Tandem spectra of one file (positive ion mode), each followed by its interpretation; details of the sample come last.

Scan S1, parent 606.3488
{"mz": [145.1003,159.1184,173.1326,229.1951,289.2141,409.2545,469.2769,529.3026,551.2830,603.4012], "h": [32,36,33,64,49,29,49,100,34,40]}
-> Tentative composition C29H52NO12+. A better scan would help confirm this. (p = 0.78). tR 359 s.
Peak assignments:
- 145.1003 = C11H13+
- 173.1326 = C13H17+
- 229.1951 = C17H25+
- 289.2141 = C19H29O2+
- 469.2769 = C25H41O8+ loss of C4H11NO4
- 529.3026 = C27H45O10+ loss of C2H7NO2

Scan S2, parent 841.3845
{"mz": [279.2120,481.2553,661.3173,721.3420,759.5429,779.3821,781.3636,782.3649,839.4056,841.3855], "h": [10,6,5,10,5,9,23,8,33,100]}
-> Tentative composition C41H54N8NaO10+. A better scan would help confirm this. (p = 0.79). tR 359 s.
Peak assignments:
- 279.2120 = C10H27N6O3+
- 779.3821 = C40H52N8NaO7+ loss of CH2O3
- 781.3636 = C39H50N8NaO8+ loss of C2H4O2
- 841.3855 = C41H54N8NaO10+ (precursor)

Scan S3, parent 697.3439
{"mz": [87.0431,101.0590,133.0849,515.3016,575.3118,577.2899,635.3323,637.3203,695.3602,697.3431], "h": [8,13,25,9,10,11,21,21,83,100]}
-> Tentative composition C33H54NaO14+. A better scan would help confirm this. tR 359 s.

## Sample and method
Species: Homo sapiens
Acquired on: maXis
Study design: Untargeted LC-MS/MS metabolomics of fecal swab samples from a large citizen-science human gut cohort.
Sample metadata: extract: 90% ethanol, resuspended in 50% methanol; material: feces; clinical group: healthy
Dataset: AmericanGut3K dataset
Repository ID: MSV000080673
